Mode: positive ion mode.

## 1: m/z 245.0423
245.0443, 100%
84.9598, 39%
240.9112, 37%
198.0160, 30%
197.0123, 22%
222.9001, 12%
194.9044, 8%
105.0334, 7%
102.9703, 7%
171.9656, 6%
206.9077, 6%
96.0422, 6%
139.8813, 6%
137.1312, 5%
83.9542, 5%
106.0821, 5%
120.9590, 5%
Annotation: Likely inorganic or metal-containing ion. It comes off at 2.2 min.

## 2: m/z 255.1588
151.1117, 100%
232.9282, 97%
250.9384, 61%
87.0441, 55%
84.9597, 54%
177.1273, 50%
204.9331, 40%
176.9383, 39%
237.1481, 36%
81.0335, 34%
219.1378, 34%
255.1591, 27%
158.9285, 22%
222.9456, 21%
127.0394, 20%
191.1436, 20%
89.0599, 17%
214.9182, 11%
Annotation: Ion C14H23O4+, likely [M+H]+ of C14H22O4; structure open. It comes off at 2.1 min.
Peaks: 81.0335 C5H5O+ | 87.0441 C4H7O2+ | 127.0394 C6H7O3+ | 151.1117 C10H15O+ | 177.1273 C12H17O+ | 191.1436 C13H19O+ | 219.1378 C14H19O2+ | 237.1481 C14H21O3+ | 255.1591 C14H23O4+ precursor

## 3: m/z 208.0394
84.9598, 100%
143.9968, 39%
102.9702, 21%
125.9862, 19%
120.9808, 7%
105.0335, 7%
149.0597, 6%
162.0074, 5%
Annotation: Likely calcium adduct ion: CaC7H10N3O2+. It comes off at 2.2 min.

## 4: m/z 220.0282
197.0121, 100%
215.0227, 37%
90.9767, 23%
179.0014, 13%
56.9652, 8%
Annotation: Likely metal adduct ion. It comes off at 2.2 min.

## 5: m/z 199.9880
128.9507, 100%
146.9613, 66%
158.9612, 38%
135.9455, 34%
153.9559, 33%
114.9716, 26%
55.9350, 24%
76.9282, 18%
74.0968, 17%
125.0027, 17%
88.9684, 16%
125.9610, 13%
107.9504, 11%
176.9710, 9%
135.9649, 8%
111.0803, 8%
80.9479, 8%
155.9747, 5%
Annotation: Likely inorganic or metal-containing ion. It comes off at 2.2 min.

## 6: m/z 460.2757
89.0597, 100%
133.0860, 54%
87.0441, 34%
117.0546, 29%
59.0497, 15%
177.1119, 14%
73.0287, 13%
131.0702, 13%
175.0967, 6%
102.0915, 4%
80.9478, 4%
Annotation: Ion C19H42NO11+, likely [M+NH4]+ of C19H38O11; structure open. It comes off at 2.1 min.
Peaks: 59.0497 C3H7O+ | 73.0287 C3H5O2+ | 87.0441 C4H7O2+ | 89.0597 C4H9O2+ | 117.0546 C5H9O3+ | 131.0702 C6H11O3+ | 133.0860 C6H13O3+ | 175.0967 C8H15O4+ | 177.1119 C8H17O4+
Chance of each structure for C19H38O11 [M+NH4]+: 48% O=C(O)CCOCCOCCOCCOCCOCCOCCOCCOCCO | 13% COC(=O)COCCOCCOCCOCCOCCOCCOCCOCCO | 39% none of these

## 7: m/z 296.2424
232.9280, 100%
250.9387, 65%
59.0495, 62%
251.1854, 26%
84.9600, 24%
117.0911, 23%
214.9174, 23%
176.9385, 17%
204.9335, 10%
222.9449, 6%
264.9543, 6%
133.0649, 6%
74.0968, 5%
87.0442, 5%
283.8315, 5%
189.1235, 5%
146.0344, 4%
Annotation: Ion C14H34NO5+, likely [M+NH4]+ of C14H30O5; structure open. Some main peaks are unassigned, so the spectrum may be mixed. It comes off at 2.2 min.

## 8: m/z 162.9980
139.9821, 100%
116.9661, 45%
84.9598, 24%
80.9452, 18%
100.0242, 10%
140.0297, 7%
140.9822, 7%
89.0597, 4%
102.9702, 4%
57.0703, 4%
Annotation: Likely inorganic or metal-containing ion. This scan alone may not settle the call. It comes off at 2.1 min.

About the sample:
Source given for the study: environmental samples
Mass spectrometer: Q Exactive
Preparation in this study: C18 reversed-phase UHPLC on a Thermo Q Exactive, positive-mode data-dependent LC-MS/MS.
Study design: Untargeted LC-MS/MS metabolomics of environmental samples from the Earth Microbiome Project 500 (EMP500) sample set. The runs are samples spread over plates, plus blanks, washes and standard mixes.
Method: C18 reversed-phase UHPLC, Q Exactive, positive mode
Data set: EMP 500 Metabolomics
Accession: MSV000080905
